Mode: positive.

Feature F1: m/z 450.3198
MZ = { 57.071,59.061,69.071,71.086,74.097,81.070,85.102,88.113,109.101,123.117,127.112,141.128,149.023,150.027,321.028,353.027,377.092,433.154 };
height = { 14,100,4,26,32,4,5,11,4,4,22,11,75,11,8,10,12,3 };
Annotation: Ion formula probably C26H44NO5+. It comes off at 1.8 min.
Peaks: 57.071: C4H9+ | 69.071: C5H9+ | 71.086: C5H11+ | 85.102: C6H13+ | 127.112: C8H15O+ | 141.128: C9H17O+ | 149.023: C8H5O3+

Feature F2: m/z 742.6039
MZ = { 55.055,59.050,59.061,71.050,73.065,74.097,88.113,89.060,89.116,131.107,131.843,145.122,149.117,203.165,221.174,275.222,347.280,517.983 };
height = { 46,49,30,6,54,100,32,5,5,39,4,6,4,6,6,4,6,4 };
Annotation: Small ions: 89.060 C4H9O2+, 88.113 C5H14N+, 74.097 C4H12N+, 73.065 C4H9O+, 71.050 C4H7O+, 59.061 C2H7N2+, 59.050 C3H7O+, 55.055 C4H7+. No confident formula. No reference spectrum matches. It comes off at 2.7 min.

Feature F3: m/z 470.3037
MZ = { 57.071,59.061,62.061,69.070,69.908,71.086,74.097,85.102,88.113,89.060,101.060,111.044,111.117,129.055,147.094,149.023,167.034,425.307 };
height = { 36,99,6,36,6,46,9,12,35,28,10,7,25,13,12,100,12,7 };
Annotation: Small ions: 111.117 C8H15+, 89.060 C4H9O2+, 88.113 C5H14N+, 85.102 C6H13+, 74.097 C4H12N+, 71.086 C5H11+, 69.070 C5H9+, 62.061 C2H8NO+, 59.061 C2H7N2+, 57.071 C4H9+. Commonly read as 89.060 (polyethylene glycol unit), though other structures fit. No confident formula. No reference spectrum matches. It comes off at 2.7 min.

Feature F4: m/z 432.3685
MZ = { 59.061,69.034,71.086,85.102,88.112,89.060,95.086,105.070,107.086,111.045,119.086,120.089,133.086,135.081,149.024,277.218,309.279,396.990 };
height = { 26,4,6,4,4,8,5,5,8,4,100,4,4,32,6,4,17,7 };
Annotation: Small ions: 119.086 C9H11+, 107.086 C8H11+, 95.086 C7H11+, 89.060 C4H9O2+, 71.086 C5H11+, 59.061 C2H7N2+. Ranked ion formulas (unconfirmed): C24H50NO5+ (score 0.33, explains 67%). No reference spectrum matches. It comes off at 2.9 min.

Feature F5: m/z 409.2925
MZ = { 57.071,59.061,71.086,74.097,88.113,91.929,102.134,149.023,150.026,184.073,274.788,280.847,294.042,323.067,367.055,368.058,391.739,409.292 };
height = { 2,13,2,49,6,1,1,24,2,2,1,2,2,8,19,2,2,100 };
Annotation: Small ions: 88.113 C5H14N+, 74.097 C4H12N+, 59.061 C2H7N2+. No confident formula. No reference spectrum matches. It comes off at 2.9 min.

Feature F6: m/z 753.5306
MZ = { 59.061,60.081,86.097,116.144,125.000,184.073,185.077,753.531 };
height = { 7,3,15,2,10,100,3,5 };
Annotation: Small ions: 86.097 C5H12N+, 59.061 C2H7N2+. No confident formula. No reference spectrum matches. It comes off at 3.0 min.

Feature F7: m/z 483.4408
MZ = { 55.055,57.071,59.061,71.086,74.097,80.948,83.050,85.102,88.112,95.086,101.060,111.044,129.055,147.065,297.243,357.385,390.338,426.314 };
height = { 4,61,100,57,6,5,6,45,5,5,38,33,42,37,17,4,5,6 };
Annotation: Likely formula C30H58O4 ([M+H]+, ion C30H59O4+). Likely class: Fatty Acyls. It comes off at 3.2 min.
Candidates for C30H58O4 [M+H]+, with the chance of each: bis(10-methylundecyl) hexanedioate, CC(C)CCCCCCCCCOC(=O)CCCCC(=O)OCCCCCCCCCC(C)C, p=24% | didodecyl hexanedioate, CCCCCCCCCCCCOC(=O)CCCCC(=O)OCCCCCCCCCCCC, p=9% | bis(2-ethyldecyl) hexanedioate, CCCCCCCCC(CC)COC(=O)CCCCC(=O)OCC(CC)CCCCCCCC, p=5% | bis(2-butyloctyl) hexanedioate, CCCCCCC(CCCC)COC(=O)CCCCC(=O)OCC(CCCC)CCCCCC, p=4% | something else, p=58%
Peaks: 55.055: C4H7+ | 57.071: C4H9+ | 71.086: C5H11+ | 83.050: C5H7O+ | 85.102: C6H13+ | 95.086: C7H11+ | 101.060: C5H9O2+ | 111.044: C6H7O2+ | 129.055: C6H9O3+ | 147.065: C6H11O4+ | 297.243: C18H33O3+

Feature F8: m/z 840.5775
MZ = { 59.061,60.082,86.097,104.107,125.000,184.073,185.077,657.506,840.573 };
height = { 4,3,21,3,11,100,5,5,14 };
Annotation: Ion formula probably C44H84NNaO10P+. This ion alone may not settle the call. It comes off at 3.5 min.
Peaks: 86.097: C5H12N+ | 840.573: C44H84NNaO10P+ precursor

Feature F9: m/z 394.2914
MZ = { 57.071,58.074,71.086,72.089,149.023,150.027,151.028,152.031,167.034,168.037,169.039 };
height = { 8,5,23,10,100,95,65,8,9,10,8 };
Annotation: Small ions: 71.086 C5H11+, 57.071 C4H9+. No confident formula. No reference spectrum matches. It comes off at 3.5 min.

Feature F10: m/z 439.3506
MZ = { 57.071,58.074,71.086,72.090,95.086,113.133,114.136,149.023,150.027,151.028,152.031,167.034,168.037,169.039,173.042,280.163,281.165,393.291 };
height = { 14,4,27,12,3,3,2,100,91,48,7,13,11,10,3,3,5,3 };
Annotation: Small ions: 71.086 C5H11+, 57.071 C4H9+. No confident formula. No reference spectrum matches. It comes off at 3.6 min.

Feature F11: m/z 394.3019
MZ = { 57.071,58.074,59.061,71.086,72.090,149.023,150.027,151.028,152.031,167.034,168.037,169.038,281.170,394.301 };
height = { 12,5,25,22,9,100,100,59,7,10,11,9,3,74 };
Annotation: Small ions: 71.086 C5H11+, 59.061 C2H7N2+, 57.071 C4H9+. No confident formula. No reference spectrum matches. It comes off at 3.6 min.

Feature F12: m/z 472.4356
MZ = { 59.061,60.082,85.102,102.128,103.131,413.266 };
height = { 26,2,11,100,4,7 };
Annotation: Ranked ion formulas (unconfirmed): C28H58NO4+ (score 0.58, explains 64%). Assuming C28H58NO4+: peaks explained: 102.128 C6H16N+, 85.102 C6H13+. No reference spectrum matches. It comes off at 3.7 min.

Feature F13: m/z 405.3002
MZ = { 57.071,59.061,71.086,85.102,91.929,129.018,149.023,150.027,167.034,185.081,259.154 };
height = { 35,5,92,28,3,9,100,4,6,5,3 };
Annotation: Likely formula C25H40O4 ([M+H]+, ion C25H41O4+). Likely class: Benzene and substituted derivatives. It comes off at 3.8 min.
Candidates for C25H40O4 [M+H]+, with the chance of each: 1-O-heptyl 2-O-(8-methylnonyl) benzene-1,2-dicarboxylate, CCCCCCCOC(=O)c1ccccc1C(=O)OCCCCCCCC(C)C, p=20% | CC(C)CCCCCCCOC(=O)c1ccccc1C(=O)OCCCCC(C)C (in silico), p=10% | CC(C)CCCCCCOC(=O)c1ccccc1C(=O)OCCCCCC(C)C, p=5% | CCCCCCCCCCOC(=O)c1ccccc1C(=O)OC(C(C)C)C(C)C, p=4% | something else, p=61%
Peaks: 57.071: C4H9+ | 71.086: C5H11+ | 85.102: C6H13+ | 129.018: C5H5O4+ | 149.023: C8H5O3+ | 167.034: C8H7O4+ | 185.081: C9H13O4+

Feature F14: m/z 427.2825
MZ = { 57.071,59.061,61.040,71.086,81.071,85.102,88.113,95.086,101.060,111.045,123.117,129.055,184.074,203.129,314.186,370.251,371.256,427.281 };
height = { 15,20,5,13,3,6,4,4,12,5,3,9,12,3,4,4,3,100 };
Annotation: Small ions: 123.117 C9H15+, 95.086 C7H11+, 88.113 C5H14N+, 85.102 C6H13+, 81.071 C6H9+, 71.086 C5H11+, 59.061 C2H7N2+, 57.071 C4H9+. No confident formula. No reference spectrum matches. It comes off at 3.9 min.

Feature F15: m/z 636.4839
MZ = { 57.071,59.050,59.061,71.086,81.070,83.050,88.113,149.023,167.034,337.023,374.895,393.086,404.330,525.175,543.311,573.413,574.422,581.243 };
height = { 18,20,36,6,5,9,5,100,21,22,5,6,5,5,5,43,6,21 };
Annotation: Ion formula probably C37H66NO7+. It comes off at 4.0 min.
Peaks: 57.071: C4H9+ | 59.050: C3H7O+ | 71.086: C5H11+ | 81.070: C6H9+ | 83.050: C5H7O+ | 88.113: C5H14N+ | 149.023: C8H5O3+ | 167.034: C8H7O4+ | 573.413: C35H57O6+

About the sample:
Source: Homo sapiens
Preparation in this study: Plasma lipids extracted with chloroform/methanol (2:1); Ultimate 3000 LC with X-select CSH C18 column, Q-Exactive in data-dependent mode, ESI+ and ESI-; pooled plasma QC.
Extract: chloroform/methanol (2:1)
Material: plasma
Dataset: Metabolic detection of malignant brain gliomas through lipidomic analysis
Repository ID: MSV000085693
